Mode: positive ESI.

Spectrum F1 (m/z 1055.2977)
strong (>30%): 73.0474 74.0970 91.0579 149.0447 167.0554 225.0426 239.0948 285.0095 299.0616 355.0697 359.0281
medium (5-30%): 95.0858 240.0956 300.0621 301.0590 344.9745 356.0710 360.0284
Reads as siloxane background ion. Observed at 13.0 min.

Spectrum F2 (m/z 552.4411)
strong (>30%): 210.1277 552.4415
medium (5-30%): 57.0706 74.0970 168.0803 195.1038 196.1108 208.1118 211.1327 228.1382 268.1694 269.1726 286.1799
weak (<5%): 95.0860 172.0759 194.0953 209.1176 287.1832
Ranked ion formulas (unconfirmed): C36H58NO3+ 0.76. Assuming C36H58NO3+: fragment formulas: 286.1799 C18H24NO2+, 268.1694 C18H22NO+, 228.1382 C15H18NO+, 210.1277 C15H16N+, 208.1118 C15H14N+, 172.0759 C11H10NO+, 168.0803 C12H10N+, 95.0860 C7H11+, 74.0970 C4H12N+, 57.0706 C4H9+. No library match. Observed at 12.8 min.

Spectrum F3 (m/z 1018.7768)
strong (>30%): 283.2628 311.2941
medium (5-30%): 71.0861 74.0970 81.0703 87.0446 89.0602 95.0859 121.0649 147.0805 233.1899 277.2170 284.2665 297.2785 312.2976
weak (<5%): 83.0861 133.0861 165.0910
Fragments with one fitting formula: 121.0649 C8H9O+, 95.0859 C7H11+, 89.0602 C4H9O2+, 87.0446 C4H7O2+, 81.0703 C6H9+, 74.0970 C4H12N+, 71.0861 C5H11+. Formula: undetermined. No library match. Observed at 12.9 min.

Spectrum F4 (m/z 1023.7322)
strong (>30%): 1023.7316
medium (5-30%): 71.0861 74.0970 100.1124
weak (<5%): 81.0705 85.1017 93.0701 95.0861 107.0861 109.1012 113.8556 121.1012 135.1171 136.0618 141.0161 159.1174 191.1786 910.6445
Fragments with one fitting formula: 109.1012 C8H13+, 100.1124 C6H14N+, 93.0701 C7H9+, 85.1017 C6H13+. Formula: undetermined. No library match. Observed at 12.9 min.

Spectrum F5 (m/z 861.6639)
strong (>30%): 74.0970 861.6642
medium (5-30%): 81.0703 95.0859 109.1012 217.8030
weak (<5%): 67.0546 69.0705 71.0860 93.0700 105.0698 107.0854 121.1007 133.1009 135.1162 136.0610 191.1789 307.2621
Fragments with one fitting formula: 109.1012 C8H13+, 107.0854 C8H11+, 105.0698 C8H9+, 95.0859 C7H11+, 93.0700 C7H9+, 81.0703 C6H9+, 71.0860 C5H11+, 67.0546 C5H7+. Formula: undetermined. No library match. Observed at 12.8 min.

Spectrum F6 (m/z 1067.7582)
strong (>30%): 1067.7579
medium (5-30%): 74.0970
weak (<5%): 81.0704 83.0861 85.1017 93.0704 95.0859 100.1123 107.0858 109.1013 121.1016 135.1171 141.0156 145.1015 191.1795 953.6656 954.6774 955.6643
Fragments with one fitting formula: 109.1013 C8H13+, 107.0858 C8H11+, 100.1123 C6H14N+, 95.0859 C7H11+, 93.0704 C7H9+, 85.1017 C6H13+, 81.0704 C6H9+. Formula: undetermined. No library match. Observed at 12.9 min.

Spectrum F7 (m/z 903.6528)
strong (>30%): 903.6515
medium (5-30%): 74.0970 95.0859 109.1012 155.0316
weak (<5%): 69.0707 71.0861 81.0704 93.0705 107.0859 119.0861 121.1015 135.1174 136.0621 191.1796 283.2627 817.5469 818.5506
Fragments with one fitting formula: 119.0861 C9H11+, 109.1012 C8H13+, 107.0859 C8H11+, 95.0859 C7H11+, 81.0704 C6H9+. Formula: undetermined. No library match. Observed at 12.9 min.

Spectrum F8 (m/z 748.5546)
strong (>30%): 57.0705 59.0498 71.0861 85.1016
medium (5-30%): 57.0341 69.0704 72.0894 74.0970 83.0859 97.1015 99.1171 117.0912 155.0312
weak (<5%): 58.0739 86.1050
Fragments with one fitting formula: 117.0912 C6H13O2+, 99.1171 C7H15+, 97.1015 C7H13+, 85.1016 C6H13+, 83.0859 C6H11+, 74.0970 C4H12N+, 71.0861 C5H11+, 69.0704 C5H9+. Formula: undetermined. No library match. Observed at 12.9 min.

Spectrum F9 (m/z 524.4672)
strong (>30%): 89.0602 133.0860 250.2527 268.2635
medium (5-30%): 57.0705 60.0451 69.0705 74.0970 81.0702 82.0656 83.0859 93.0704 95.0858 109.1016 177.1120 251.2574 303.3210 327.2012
Likely the lipid Cer 32:2;O3 (C32H61NO4, [M+H]+). Observed at 13.0 min.
Peak assignments: 57.0705 C4H9+ | 60.0451 C2H6NO+ | 69.0705 C5H9+ | 74.0970 C4H12N+ | 81.0702 C6H9+ | 82.0656 C5H8N+ | 83.0859 C6H11+ | 93.0704 C7H9+ | 95.0858 C7H11+ | 109.1016 C8H13+ | 250.2527 C17H32N+ | 268.2635 C17H34NO+

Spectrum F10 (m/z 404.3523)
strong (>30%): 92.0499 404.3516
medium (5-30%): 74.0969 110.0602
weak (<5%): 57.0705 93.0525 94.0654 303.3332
Tentatively pyridin-3-ylmethyl icosanoate, CCCCCCCCCCCCCCCCCCCC(=O)OCc1cccnc1 or a related isomer (C26H45NO2, [M+H]+). Observed at 12.9 min.
Peak assignments: 57.0705 C4H9+ | 74.0969 C4H12N+ | 92.0499 C6H6N+ | 94.0654 C6H8N+ | 110.0602 C6H8NO+ | 404.3516 C26H46NO2+ precursor
Structure candidates for C26H45NO2 [M+H]+, most likely first: pyridin-3-ylmethyl icosanoate, CCCCCCCCCCCCCCCCCCCC(=O)OCc1cccnc1 0.28 | something else 0.72

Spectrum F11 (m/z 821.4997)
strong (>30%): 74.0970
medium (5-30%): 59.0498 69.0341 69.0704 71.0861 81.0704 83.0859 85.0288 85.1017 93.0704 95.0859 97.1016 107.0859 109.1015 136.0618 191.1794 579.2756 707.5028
Fragments with one fitting formula: 109.1015 C8H13+, 107.0859 C8H11+, 97.1016 C7H13+, 95.0859 C7H11+, 93.0704 C7H9+, 85.1017 C6H13+, 85.0288 C4H5O2+, 83.0859 C6H11+, 81.0704 C6H9+, 74.0970 C4H12N+, 69.0704 C5H9+. Formula: undetermined. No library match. Observed at 12.9 min.

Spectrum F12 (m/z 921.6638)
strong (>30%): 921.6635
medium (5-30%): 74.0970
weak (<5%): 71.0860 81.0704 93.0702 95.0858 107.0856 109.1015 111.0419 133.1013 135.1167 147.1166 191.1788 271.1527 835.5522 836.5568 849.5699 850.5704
Fragments with one fitting formula: 109.1015 C8H13+, 107.0856 C8H11+, 95.0858 C7H11+, 93.0702 C7H9+, 81.0704 C6H9+, 71.0860 C5H11+. Formula: undetermined. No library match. Observed at 12.8 min.

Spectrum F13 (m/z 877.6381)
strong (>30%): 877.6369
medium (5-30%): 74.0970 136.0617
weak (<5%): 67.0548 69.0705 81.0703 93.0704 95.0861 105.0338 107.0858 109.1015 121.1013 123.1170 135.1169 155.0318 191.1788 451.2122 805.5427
Best ion formula, uncertain: C49H90NaO11+. This ion alone may not settle the call. Observed at 12.9 min.

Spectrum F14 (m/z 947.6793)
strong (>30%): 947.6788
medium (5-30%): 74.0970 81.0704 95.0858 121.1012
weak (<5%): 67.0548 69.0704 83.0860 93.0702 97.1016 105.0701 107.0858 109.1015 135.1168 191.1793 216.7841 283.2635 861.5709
Fragments with one fitting formula: 109.1015 C8H13+, 107.0858 C8H11+, 105.0701 C8H9+, 97.1016 C7H13+, 95.0858 C7H11+, 93.0702 C7H9+, 83.0860 C6H11+, 81.0704 C6H9+, 74.0970 C4H12N+, 69.0704 C5H9+. Formula: undetermined. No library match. Observed at 12.8 min.

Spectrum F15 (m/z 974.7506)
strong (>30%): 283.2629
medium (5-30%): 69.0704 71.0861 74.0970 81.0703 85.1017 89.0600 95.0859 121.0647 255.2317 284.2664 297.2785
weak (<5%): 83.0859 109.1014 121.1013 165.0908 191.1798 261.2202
Fragments with one fitting formula: 121.0647 C8H9O+, 95.0859 C7H11+, 89.0600 C4H9O2+, 85.1017 C6H13+, 81.0703 C6H9+, 69.0704 C5H9+. Formula: undetermined. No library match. Observed at 12.9 min.

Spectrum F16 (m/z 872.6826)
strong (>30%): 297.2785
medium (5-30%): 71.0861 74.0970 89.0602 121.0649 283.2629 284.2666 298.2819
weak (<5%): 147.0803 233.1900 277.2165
Tentatively CCCCCCCCCCCCCCCC(=O)OCCOCCOCCOCCOCCOCCOCCOCCOCCOc1ccc(CCCCCCCCC)cc1 or a related isomer (C49H90O11, [M+NH4]+). Class: Benzene and substituted derivatives. This scan alone may not settle the call. Observed at 12.9 min.
Peak assignments: 71.0861 C5H11+ | 121.0649 C8H9O+ | 147.0803 C10H11O+ | 233.1900 C16H25O+ | 277.2165 C18H29O2+ | 283.2629 C18H35O2+ | 297.2785 C19H37O2+
Structure candidates for C49H90O11 [M+NH4]+, most likely first: CCCCCCCCCCCCCCCC(=O)OCCOCCOCCOCCOCCOCCOCCOCCOCCOc1ccc(CCCCCCCCC)cc1 0.68 | something else 0.32

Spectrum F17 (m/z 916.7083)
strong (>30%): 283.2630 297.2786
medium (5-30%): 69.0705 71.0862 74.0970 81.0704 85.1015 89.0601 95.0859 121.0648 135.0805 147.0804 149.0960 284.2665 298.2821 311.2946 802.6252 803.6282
Fragments with one fitting formula: 149.0960 C10H13O+, 147.0804 C10H11O+, 135.0805 C9H11O+, 121.0648 C8H9O+, 95.0859 C7H11+, 89.0601 C4H9O2+, 85.1015 C6H13+, 81.0704 C6H9+. Formula: undetermined. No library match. Observed at 12.9 min.

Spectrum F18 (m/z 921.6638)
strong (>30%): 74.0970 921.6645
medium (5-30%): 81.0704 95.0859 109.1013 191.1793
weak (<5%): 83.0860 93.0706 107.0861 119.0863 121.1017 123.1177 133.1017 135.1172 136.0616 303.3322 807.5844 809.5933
Fragments with one fitting formula: 109.1013 C8H13+, 107.0861 C8H11+, 95.0859 C7H11+, 83.0860 C6H11+, 81.0704 C6H9+. Formula: undetermined. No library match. Observed at 12.9 min.

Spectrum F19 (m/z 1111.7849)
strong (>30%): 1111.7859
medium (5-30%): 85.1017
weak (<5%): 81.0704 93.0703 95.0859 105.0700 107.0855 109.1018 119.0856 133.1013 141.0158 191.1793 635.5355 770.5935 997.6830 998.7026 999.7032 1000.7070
Fragments with one fitting formula: 119.0856 C9H11+, 109.1018 C8H13+, 107.0855 C8H11+, 105.0700 C8H9+, 95.0859 C7H11+, 93.0703 C7H9+, 85.1017 C6H13+, 81.0704 C6H9+. Formula: undetermined. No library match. Observed at 12.8 min.

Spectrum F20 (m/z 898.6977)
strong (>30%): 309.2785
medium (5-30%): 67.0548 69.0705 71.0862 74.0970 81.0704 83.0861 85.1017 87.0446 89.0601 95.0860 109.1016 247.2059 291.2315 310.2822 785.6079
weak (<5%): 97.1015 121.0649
Fragments with one fitting formula: 109.1016 C8H13+, 95.0860 C7H11+, 89.0601 C4H9O2+, 87.0446 C4H7O2+, 85.1017 C6H13+, 83.0861 C6H11+, 81.0704 C6H9+, 67.0548 C5H7+. Formula: undetermined. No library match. Observed at 12.9 min.

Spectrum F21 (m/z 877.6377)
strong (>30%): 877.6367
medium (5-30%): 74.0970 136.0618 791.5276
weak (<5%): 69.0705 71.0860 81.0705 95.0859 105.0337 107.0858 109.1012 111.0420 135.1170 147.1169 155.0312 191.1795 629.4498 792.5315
Best ion formula, uncertain: C49H90NaO11+. This ion alone may not settle the call. Observed at 12.8 min.

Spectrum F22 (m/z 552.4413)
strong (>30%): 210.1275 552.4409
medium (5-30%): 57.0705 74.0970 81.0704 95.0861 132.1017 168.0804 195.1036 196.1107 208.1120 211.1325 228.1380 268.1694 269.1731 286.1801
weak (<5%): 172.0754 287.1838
Fragments with one fitting formula: 172.0754 C11H10NO+, 132.1017 C6H14NO2+, 95.0861 C7H11+, 81.0704 C6H9+. Formula: undetermined. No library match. Observed at 12.9 min.

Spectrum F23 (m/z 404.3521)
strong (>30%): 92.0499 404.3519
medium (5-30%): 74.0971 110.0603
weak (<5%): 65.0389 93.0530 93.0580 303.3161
Tentatively pyridin-3-ylmethyl icosanoate, CCCCCCCCCCCCCCCCCCCC(=O)OCc1cccnc1 or a related isomer (C26H45NO2, [M+H]+). Observed at 12.8 min.
Peak assignments: 65.0389 C5H5+ | 74.0971 C4H12N+ | 92.0499 C6H6N+ | 110.0603 C6H8NO+ | 404.3519 C26H46NO2+ precursor
Structure candidates for C26H45NO2 [M+H]+, most likely first: pyridin-3-ylmethyl icosanoate, CCCCCCCCCCCCCCCCCCCC(=O)OCc1cccnc1 0.28 | something else 0.72

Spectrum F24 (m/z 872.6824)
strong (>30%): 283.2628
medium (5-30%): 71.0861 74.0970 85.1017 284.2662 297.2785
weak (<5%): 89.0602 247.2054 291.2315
Likely CCCCCCCCCCCCCCCC(=O)OCCOCCOCCOCCOCCOCCOCCOCCOCCOc1ccc(CCCCCCCCC)cc1 or a close isomer (C49H90O11, [M+NH4]+). Observed at 12.8 min.
Peak assignments: 71.0861 C5H11+ | 85.1017 C6H13+ | 247.2054 C17H27O+ | 283.2628 C18H35O2+ | 291.2315 C19H31O2+ | 297.2785 C19H37O2+
Structure candidates for C49H90O11 [M+NH4]+, most likely first: CCCCCCCCCCCCCCCC(=O)OCCOCCOCCOCCOCCOCCOCCOCCOCCOc1ccc(CCCCCCCCC)cc1 0.74 | something else 0.26

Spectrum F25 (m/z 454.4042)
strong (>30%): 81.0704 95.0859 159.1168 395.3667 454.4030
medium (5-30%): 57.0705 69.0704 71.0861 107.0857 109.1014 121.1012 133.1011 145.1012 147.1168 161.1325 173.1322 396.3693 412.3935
Neutral losses: C2H2O to 412.3935. Ranked ion formulas (unconfirmed): C31H52NO+ 0.85. If right, neutral C31H51NO, [M+H]+. Assuming C31H52NO+: fragments: 412.3935 C29H50N+, 395.3667 C29H47+, 161.1325 C12H17+, 109.1014 C8H13+, 107.0857 C8H11+, 95.0859 C7H11+, 81.0704 C6H9+, 71.0861 C5H11+, 69.0704 C5H9+, 57.0705 C4H9+. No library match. Observed at 13.0 min.

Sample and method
Source given for the study: environmental samples
MS platform: Q Exactive HF
Preparation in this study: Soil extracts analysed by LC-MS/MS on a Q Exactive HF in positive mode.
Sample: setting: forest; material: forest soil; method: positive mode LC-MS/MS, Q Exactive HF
Study: Tuebingen Forest Soil Meta-Metabolome
Tags: Soil, Meta-Metabolome
